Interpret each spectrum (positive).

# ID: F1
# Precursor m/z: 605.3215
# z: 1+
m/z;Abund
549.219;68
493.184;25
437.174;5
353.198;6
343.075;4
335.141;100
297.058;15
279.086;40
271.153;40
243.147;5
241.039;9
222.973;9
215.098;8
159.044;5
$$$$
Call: The ion is C33H51O6P2+. A better scan would help confirm this. RT = 4062 s

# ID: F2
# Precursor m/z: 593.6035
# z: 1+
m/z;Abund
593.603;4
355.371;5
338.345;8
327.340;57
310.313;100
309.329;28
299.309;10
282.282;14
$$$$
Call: Likely CCCCCCCCCCCCCCCCCC(=O)NCCNC(=O)CCCCCCCCCCCCCCCCC or a close isomer (C38H76N2O2, [M+H]+). Estimated probability 0.74. RT = 4063 s.
Structure candidates for C38H76N2O2 [M+H]+, most likely first: CCCCCCCCCCCCCCCCCC(=O)NCCNC(=O)CCCCCCCCCCCCCCCCC, p=0.74 | other, p=0.26
Peaks: 282.282 C18H36NO+ | 299.309 C18H39N2O+ | 309.329 C20H41N2+ | 310.313 C20H40NO+ | 327.340 C20H43N2O+ | 338.345 C22H44NO+ | 355.371 C22H47N2O+ | 593.603 C38H77N2O2+ precursor

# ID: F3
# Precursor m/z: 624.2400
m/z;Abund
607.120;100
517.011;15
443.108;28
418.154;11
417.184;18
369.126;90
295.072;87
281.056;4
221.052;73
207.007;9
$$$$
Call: Likely siloxane background ion. A better scan would help confirm this. Estimated probability 0.93. RT = 4065 s

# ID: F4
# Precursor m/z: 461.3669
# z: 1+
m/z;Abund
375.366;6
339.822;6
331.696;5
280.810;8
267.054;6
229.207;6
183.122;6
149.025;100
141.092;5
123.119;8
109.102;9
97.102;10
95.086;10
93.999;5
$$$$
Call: Ion C29H49O4+, likely [M+H]+ of C29H48O4; structure open. Class: Benzene and substituted derivatives. Estimated probability 0.87. RT = 4066 s.
Structure candidates for C29H48O4 [M+H]+, most likely first: 1-O-decyl 2-O-undecyl benzene-1,2-dicarboxylate, CCCCCCCCCCCOC(=O)c1ccccc1C(=O)OCCCCCCCCCC, p=0.19 | 2-henicosoxycarbonylbenzoic acid, CCCCCCCCCCCCCCCCCCCCCOC(=O)c1ccccc1C(=O)O, p=0.07 | 1-O-decyl 2-O-(9-methyldecyl) benzene-1,2-dicarboxylate, CCCCCCCCCCOC(=O)c1ccccc1C(=O)OCCCCCCCCC(C)C, p=0.03 | other, p=0.71
Peaks: 95.086 C7H11+ | 97.102 C7H13+ | 109.102 C8H13+ | 123.119 C9H15+ | 141.092 C8H13O2+ | 149.025 C8H5O3+ | 375.366 C26H47O+ (loss of C3H2O3)

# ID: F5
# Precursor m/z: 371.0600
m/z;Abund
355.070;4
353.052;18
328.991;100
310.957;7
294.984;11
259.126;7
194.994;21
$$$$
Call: Likely inorganic or metal-containing ion. A better scan would help confirm this. Estimated probability 0.74. RT = 4070 s

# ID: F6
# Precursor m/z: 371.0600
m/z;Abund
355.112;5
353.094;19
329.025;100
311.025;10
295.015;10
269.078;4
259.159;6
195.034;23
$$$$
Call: Formula candidates: C18H10F3N4S+ (score 0.35, explains 51%). RT = 4071 s

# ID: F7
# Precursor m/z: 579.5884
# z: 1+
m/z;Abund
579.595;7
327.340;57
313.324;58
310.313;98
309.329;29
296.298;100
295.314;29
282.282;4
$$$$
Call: Tentatively N-[2-(heptadecanoylamino)ethyl]octadecanamide, CCCCCCCCCCCCCCCCCC(=O)NCCNC(=O)CCCCCCCCCCCCCCCC or a related isomer (C37H74N2O2, [M+H]+). Class: Fatty Acyls. Estimated probability 0.66. RT = 4074 s.
Structure candidates for C37H74N2O2 [M+H]+, most likely first: N-[2-(heptadecanoylamino)ethyl]octadecanamide, CCCCCCCCCCCCCCCCCC(=O)NCCNC(=O)CCCCCCCCCCCCCCCC, p=0.66 | other, p=0.34
Peaks: 282.282 C18H36NO+ | 295.314 C19H39N2+ | 296.298 C19H38NO+ | 309.329 C20H41N2+ | 310.313 C20H40NO+ | 313.324 C19H41N2O+ | 327.340 C20H43N2O+

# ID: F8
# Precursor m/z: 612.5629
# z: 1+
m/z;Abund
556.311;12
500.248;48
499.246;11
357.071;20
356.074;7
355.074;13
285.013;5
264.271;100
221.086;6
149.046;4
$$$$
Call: Ion formula probably C37H74NO5+. The call may need more than this one scan. RT = 4075 s

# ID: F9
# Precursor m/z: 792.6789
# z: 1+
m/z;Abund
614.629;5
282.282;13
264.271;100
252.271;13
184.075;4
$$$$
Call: Probably HexCer 42:2;O2, C48H91NO8, as [M+H-H2O]+. Estimated probability 0.82. RT = 4075 s.
Peaks: 252.271 C17H34N+ | 264.271 C18H34N+ | 282.282 C18H36NO+ | 614.629 C42H80NO+

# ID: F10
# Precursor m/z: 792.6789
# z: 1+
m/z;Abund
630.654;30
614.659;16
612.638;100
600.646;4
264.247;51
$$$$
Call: The ion is C48H90NO7+. A better scan would help confirm this. RT = 4076 s

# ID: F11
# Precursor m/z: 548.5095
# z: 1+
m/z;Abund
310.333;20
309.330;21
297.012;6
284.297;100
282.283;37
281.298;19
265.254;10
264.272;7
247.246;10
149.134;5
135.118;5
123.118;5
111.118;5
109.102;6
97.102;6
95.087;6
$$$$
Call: Formula candidates: C35H66NO3+ (score 0.59, explains 58%). The first would be C35H65NO3 as [M+H]+. Assuming C35H66NO3+: assigned ions: 284.297 C18H38NO+, 282.283 C18H36NO+, 265.254 C18H33O+, 149.134 C11H17+, 135.118 C10H15+, 123.118 C9H15+, 111.118 C8H15+, 109.102 C8H13+, 97.102 C7H13+, 95.087 C7H11+. RT = 4087 s

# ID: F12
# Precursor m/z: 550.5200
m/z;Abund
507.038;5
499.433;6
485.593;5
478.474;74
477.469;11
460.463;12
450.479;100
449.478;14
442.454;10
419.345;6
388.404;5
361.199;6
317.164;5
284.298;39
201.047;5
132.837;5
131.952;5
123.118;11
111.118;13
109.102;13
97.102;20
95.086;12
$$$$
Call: Fragments with one fitting formula: 123.118 C9H15+, 111.118 C8H15+, 109.102 C8H13+, 97.102 C7H13+, 95.086 C7H11+. RT = 4101 s

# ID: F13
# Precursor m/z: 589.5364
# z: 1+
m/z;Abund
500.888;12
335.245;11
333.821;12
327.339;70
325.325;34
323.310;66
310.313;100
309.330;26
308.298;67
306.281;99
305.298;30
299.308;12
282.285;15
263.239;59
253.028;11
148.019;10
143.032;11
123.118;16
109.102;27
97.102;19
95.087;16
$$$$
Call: Fragments with one fitting formula: 123.118 C9H15+, 109.102 C8H13+, 97.102 C7H13+, 95.087 C7H11+. RT = 4102 s

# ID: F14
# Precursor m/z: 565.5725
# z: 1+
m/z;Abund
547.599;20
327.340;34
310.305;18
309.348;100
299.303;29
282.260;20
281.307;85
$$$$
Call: The ion is C36H73N2O2+. A better scan would help confirm this. Much of the strong signal is not assigned to this ion. RT = 4107 s

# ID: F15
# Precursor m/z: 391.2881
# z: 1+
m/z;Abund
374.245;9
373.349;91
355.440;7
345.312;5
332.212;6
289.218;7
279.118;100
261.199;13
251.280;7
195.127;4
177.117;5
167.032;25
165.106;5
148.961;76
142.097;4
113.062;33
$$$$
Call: Ion formula probably C24H39O4+. Much of the strong signal is not assigned to this ion. RT = 4122 s

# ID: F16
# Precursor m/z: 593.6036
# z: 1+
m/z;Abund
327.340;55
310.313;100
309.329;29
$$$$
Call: Likely CCCCCCCCCCCCCCCCCC(=O)NCCNC(=O)CCCCCCCCCCCCCCCCC or a close isomer (C38H76N2O2, [M+H]+). Class: Fatty Acyls. Estimated probability 0.75. RT = 4125 s.
Structure candidates for C38H76N2O2 [M+H]+, most likely first: CCCCCCCCCCCCCCCCCC(=O)NCCNC(=O)CCCCCCCCCCCCCCCCC, p=0.75 | other, p=0.25
Peaks: 309.329 C20H41N2+ | 310.313 C20H40NO+ | 327.340 C20H43N2O+

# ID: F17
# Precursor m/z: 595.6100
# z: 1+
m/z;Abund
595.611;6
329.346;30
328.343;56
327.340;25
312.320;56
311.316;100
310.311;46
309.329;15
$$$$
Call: The ion is C38H77N2O2+. What was isolated is the M+2 isotope of that ion. RT = 4127 s

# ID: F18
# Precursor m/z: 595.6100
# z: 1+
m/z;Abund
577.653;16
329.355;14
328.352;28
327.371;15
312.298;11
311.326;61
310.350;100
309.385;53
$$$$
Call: The ion is C38H77N2O2+. What was isolated is the M+2 isotope of that ion. RT = 4128 s

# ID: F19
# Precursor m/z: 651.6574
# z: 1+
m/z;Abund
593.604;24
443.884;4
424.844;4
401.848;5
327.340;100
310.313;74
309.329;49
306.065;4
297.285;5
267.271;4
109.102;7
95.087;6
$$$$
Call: Fragments with one fitting formula: 109.102 C8H13+, 95.087 C7H11+. Formula candidates: C40H83N4O2+ (score 0.35, explains 64%). RT = 4129 s

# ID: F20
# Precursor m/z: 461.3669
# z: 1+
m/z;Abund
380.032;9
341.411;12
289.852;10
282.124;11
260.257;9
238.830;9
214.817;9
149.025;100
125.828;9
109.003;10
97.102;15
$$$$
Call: Ion formula probably C29H49O4+. Class: Benzene and substituted derivatives. Estimated probability 0.74. RT = 4136 s.
Structure candidates for C29H48O4 [M+H]+, most likely first: 1-O-decyl 2-O-undecyl benzene-1,2-dicarboxylate, CCCCCCCCCCCOC(=O)c1ccccc1C(=O)OCCCCCCCCCC, p=0.27 | 1-O-decyl 2-O-(9-methyldecyl) benzene-1,2-dicarboxylate, CCCCCCCCCCOC(=O)c1ccccc1C(=O)OCCCCCCCCC(C)C, p=0.06 | 1-O-hexadecyl 2-O-(3-methylbutyl) benzene-1,2-dicarboxylate, CCCCCCCCCCCCCCCCOC(=O)c1ccccc1C(=O)OCCC(C)C, p=0.04 | CCCCCCCCCCCCCCOC(=O)c1ccccc1C(=O)OC(C)CCC(C)C, p=0.03 | 2-O-(8-methylnonyl) 1-O-undecyl benzene-1,2-dicarboxylate, CCCCCCCCCCCOC(=O)c1ccccc1C(=O)OCCCCCCCC(C)C, p=0.03 | other, p=0.57
Peaks: 97.102 C7H13+ | 149.025 C8H5O3+

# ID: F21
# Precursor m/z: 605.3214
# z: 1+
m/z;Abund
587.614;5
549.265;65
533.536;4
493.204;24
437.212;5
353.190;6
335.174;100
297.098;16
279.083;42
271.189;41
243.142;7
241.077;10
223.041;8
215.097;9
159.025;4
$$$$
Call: Ion formula probably C33H51O6P2+. A better scan would help confirm this. RT = 4138 s

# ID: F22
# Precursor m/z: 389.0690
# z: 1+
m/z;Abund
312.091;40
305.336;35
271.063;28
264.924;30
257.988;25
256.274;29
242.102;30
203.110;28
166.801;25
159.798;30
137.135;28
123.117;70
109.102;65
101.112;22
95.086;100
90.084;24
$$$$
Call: Fragments with one fitting formula: 123.117 C9H15+, 109.102 C8H13+, 95.086 C7H11+. RT = 4152 s

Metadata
Organism: Mus musculus
Acquired on: LTQ Orbitrap Velos
Study design: Lipidomics of mouse dendritic cells infected with wild-type West Nile virus (NY strain), compared with mock-inoculated and untreated cells. Cells were sampled over a time course from 0 to 24 hours with two biological replicates per condition.
Preparation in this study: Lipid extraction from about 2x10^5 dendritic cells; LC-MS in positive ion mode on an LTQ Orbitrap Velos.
Treatment: mock inoculum
Method: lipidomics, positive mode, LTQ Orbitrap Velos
Material: dendritic cells
Time: 12 h
Study: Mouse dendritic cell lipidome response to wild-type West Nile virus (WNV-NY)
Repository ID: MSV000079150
